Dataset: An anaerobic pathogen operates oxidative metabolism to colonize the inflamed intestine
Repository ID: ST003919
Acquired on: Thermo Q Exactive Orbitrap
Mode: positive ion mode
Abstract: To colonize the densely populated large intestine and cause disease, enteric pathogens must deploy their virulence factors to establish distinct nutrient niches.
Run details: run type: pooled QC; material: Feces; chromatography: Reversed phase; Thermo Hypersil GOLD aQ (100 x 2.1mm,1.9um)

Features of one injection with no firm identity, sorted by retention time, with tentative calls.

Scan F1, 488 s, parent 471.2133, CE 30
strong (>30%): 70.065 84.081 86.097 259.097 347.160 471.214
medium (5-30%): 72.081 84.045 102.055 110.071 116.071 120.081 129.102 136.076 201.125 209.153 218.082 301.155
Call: Candidate ion formulas, none certain: C25H31N2O7+ 0.76. If right, neutral C25H30N2O7, [M+H]+. If C25H31N2O7+: peaks explained: 347.160 C18H23N2O5+, 301.155 C17H21N2O3+, 259.097 C15H15O4+, 218.082 C12H12NO3+, 209.153 C13H21O2+, 136.076 C8H10NO+, 129.102 C6H13N2O+, 120.081 C8H10N+, 116.071 C5H10NO2+, 102.055 C4H8NO2+, 86.097 C5H12N+, 84.081 C5H10N+, 84.045 C4H6NO+, 72.081 C4H10N+, 70.065 C4H8N+. The spectrum may be mixed.

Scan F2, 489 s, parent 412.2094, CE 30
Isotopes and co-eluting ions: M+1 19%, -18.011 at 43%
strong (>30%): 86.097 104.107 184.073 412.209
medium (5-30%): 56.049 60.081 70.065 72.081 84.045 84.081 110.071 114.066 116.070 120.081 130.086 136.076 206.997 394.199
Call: Tentative composition C17H35NO8P+. Confidence 0.53.
Peak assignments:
56.049 C3H6N+
60.081 C3H10N+
70.065 C4H8N+
72.081 C4H10N+
84.045 C4H6NO+
84.081 C5H10N+
86.097 C5H12N+
104.107 C5H14NO+
116.070 C5H10NO2+
120.081 C8H10N+
130.086 C6H12NO2+
136.076 C8H10NO+
184.073 C5H15NO4P+
394.199 C17H33NO7P+ loss of H2O
412.209 C17H35NO8P+ precursor

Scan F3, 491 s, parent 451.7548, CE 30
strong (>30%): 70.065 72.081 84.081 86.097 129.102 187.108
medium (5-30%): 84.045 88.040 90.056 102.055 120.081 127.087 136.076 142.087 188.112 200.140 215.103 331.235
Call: Small ions: 142.087 C7H12NO2+, 136.076 C8H10NO+, 129.102 C6H13N2O+, 127.087 C6H11N2O+, 120.081 C8H10N+, 102.055 C4H8NO2+, 90.056 C3H8NO2+, 88.040 C3H6NO2+, 86.097 C5H12N+, 84.081 C5H10N+, 84.045 C4H6NO+, 72.081 C4H10N+, 70.065 C4H8N+. Often a marker: 120.081 (phenylalanine immonium), 86.097 (leucine or isoleucine immonium), 84.081 (lysine or pipecolate immonium); isomers are possible. The spectrum may be mixed.

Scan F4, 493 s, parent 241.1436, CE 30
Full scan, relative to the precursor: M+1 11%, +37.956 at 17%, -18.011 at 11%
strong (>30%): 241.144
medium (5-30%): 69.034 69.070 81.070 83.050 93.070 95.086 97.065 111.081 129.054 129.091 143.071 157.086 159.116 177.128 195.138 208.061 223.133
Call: Ion C13H21O4+, likely [M+H]+ of C13H20O4; structure open. Confidence 0.84.
Peak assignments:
69.034 C4H5O+
69.070 C5H9+
81.070 C6H9+
83.050 C5H7O+
93.070 C7H9+
95.086 C7H11+
97.065 C6H9O+
111.081 C7H11O+
129.054 C6H9O3+
129.091 C7H13O2+
143.071 C7H11O3+ loss of C6H10O
157.086 C8H13O3+ loss of C5H8O
159.116 C12H15+ loss of CH6O4
177.128 C12H17O+ loss of CH2O2 + H2O
195.138 C12H19O2+ loss of CH2O2
223.133 C13H19O3+ loss of H2O
241.144 C13H21O4+ precursor

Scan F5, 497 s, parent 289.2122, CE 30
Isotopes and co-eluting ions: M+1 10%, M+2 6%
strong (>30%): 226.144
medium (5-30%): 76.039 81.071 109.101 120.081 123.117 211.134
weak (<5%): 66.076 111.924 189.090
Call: Candidate ion formulas, none certain: C14H29N2O4+ 0.84. If right, neutral C14H28N2O4, [M+H]+. If C14H29N2O4+: assigned ions: 226.144 C12H20NO3+, 211.134 C12H19O3+, 123.117 C9H15+, 120.081 C8H10N+, 109.101 C8H13+, 81.071 C6H9+, 76.039 C2H6NO2+.

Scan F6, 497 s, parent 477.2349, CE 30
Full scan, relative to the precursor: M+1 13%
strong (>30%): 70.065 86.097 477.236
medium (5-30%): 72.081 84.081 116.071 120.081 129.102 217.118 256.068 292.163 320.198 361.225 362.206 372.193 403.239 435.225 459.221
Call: Precursor loses C2H2O to 435.225. Small ions: 120.081 C8H10N+, 116.071 C5H10NO2+, 86.097 C5H12N+, 84.081 C5H10N+, 72.081 C4H10N+, 70.065 C4H8N+. Often a marker: 120.081 (phenylalanine immonium), 86.097 (leucine or isoleucine immonium), 84.081 (lysine or pipecolate immonium); isomers are possible. Candidate ion formulas, none certain: C23H33N4O7+ 0.25.

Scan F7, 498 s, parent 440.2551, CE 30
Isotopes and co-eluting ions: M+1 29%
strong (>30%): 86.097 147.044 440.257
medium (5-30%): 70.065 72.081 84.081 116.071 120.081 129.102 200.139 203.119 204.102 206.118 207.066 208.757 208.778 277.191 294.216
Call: Tentative composition C25H34N3O4+. Confidence 0.59.
Peak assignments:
70.065 C4H8N+
72.081 C4H10N+
84.081 C5H10N+
86.097 C5H12N+
116.071 C5H10NO2+
120.081 C8H10N+
129.102 C6H13N2O+
147.044 C9H7O2+
200.139 C9H18N3O2+
203.119 C12H15N2O+
204.102 C12H14NO2+
206.118 C12H16NO2+
207.066 C11H11O4+
277.191 C16H25N2O2+
440.257 C25H34N3O4+ precursor
Chance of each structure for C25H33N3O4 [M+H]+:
O=C(C=Cc1ccc(O)cc1)NCCCCNCCCNC(=O)CCc1ccc(O)cc1 (in silico), p=0.09
NCCCCN(CCCNC(=O)CCc1ccc(O)cc1)C(=O)C=Cc1ccc(O)cc1 (in silico), p=0.03
not listed, p=0.88

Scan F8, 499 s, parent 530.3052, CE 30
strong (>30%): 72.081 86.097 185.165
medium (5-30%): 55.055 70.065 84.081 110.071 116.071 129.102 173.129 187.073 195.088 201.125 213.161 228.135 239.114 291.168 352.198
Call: Small ions: 173.129 C8H17N2O2+, 129.102 C6H13N2O+, 116.071 C5H10NO2+, 110.071 C5H8N3+, 86.097 C5H12N+, 84.081 C5H10N+, 72.081 C4H10N+, 70.065 C4H8N+, 55.055 C4H7+. Often a marker: 110.071 (histidine immonium), 84.081 (lysine or pipecolate immonium), 70.065 (proline immonium); isomers are possible. Candidate ion formulas, none certain: C21H40N9O7+ 0.08. The spectrum may be mixed.

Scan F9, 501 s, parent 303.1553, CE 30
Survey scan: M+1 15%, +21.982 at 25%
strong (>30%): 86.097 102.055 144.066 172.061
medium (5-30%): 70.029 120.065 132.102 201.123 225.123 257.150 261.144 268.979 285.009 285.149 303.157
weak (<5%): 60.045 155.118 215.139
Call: Ion C13H23N2O6+, likely [M+H]+ of C13H22N2O6; structure open. Class: Carboxylic acids and derivatives. Confidence 0.88.
Peak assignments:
70.029 C3H4NO+
86.097 C5H12N+
102.055 C4H8NO2+
120.065 C4H10NO3+
132.102 C6H14NO2+
144.066 C6H10NO3+
172.061 C7H10NO4+
201.123 C9H17N2O3+
215.139 C10H19N2O3+ loss of C3H4O3
225.123 C11H17N2O3+ loss of C2H6O3
257.150 C12H21N2O4+ loss of CH2O2
261.144 C11H21N2O5+ loss of C2H2O
303.157 C13H23N2O6+ precursor

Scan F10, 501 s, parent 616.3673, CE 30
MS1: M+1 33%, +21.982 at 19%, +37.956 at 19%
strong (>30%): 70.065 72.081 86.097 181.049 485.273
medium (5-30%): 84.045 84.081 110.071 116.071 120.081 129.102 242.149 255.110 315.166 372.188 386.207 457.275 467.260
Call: Small ions: 129.102 C6H13N2O+, 120.081 C8H10N+, 116.071 C5H10NO2+, 110.071 C5H8N3+, 86.097 C5H12N+, 84.081 C5H10N+, 84.045 C4H6NO+, 72.081 C4H10N+, 70.065 C4H8N+. Often a marker: 120.081 (phenylalanine immonium), 86.097 (leucine or isoleucine immonium), 84.081 (lysine or pipecolate immonium); isomers are possible.

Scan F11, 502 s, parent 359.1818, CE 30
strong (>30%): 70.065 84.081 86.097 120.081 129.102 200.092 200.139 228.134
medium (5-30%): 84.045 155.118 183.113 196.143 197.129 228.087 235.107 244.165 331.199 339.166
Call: Small ions: 155.118 C8H15N2O+, 129.102 C6H13N2O+, 120.081 C8H10N+, 86.097 C5H12N+, 84.081 C5H10N+, 84.045 C4H6NO+, 70.065 C4H8N+. Often a marker: 120.081 (phenylalanine immonium), 86.097 (leucine or isoleucine immonium), 84.081 (lysine or pipecolate immonium); isomers are possible. The spectrum may be mixed.

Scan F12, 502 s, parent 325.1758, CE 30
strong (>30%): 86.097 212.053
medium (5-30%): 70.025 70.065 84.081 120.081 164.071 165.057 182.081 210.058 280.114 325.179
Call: Tentative composition C16H25N2O5+. This spectrum alone may not be enough to confirm it. Confidence 0.72. The spectrum may be mixed.
Peak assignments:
70.065 C4H8N+
84.081 C5H10N+
86.097 C5H12N+
120.081 C8H10N+
164.071 C9H10NO2+
165.057 C12H7N+•
182.081 C9H12NO3+
325.179 C16H25N2O5+ precursor

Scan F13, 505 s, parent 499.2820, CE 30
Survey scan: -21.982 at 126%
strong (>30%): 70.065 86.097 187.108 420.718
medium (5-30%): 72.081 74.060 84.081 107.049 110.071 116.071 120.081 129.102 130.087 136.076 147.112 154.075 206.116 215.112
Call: Small ions: 147.112 C6H15N2O2+, 136.076 C8H10NO+, 130.087 C6H12NO2+, 129.102 C6H13N2O+, 120.081 C8H10N+, 116.071 C5H10NO2+, 110.071 C5H8N3+, 86.097 C5H12N+, 84.081 C5H10N+, 74.060 C3H8NO+, 72.081 C4H10N+, 70.065 C4H8N+. Often a marker: 86.097 (leucine or isoleucine immonium), 84.081 (lysine or pipecolate immonium), 70.065 (proline immonium); isomers are possible.

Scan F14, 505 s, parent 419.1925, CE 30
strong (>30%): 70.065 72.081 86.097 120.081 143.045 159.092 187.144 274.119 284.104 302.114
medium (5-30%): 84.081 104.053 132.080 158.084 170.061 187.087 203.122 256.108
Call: [M+H]+ of C20H26N4O6; a weak lead is CC(C)C(NC(=O)C(Cc1c[nH]c2ccccc12)NC(=O)C(N)CC(=O)O)C(=O)O or something close to it. Confidence 0.57.
Peak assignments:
70.065 C4H8N+
72.081 C4H10N+
84.081 C5H10N+
86.097 C5H12N+
120.081 C8H10N+
132.080 C9H10N+
143.045 C5H7N2O3+
158.084 C10H10N2+•
159.092 C10H11N2+
170.061 C11H8NO+
187.087 C11H11N2O+
187.144 C9H19N2O2+
256.108 C14H14N3O2+
274.119 C14H16N3O3+
284.104 C15H14N3O3+
302.114 C15H16N3O4+
Chance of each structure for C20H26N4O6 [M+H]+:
CC(C)C(NC(=O)C(Cc1c[nH]c2ccccc12)NC(=O)C(N)CC(=O)O)C(=O)O, p=0.57
not listed, p=0.43

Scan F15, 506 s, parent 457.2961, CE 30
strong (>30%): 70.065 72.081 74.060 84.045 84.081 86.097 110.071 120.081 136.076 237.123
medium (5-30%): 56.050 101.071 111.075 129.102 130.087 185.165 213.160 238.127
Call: Small ions: 136.076 C8H10NO+, 130.087 C6H12NO2+, 129.102 C6H13N2O+, 120.081 C8H10N+, 110.071 C5H8N3+, 101.071 C4H9N2O+, 86.097 C5H12N+, 84.081 C5H10N+, 84.045 C4H6NO+, 74.060 C3H8NO+, 72.081 C4H10N+, 70.065 C4H8N+, 56.050 C3H6N+. Often a marker: 136.076 (tyrosine immonium), 120.081 (phenylalanine immonium), 110.071 (histidine immonium); isomers are possible. The spectrum may be mixed.
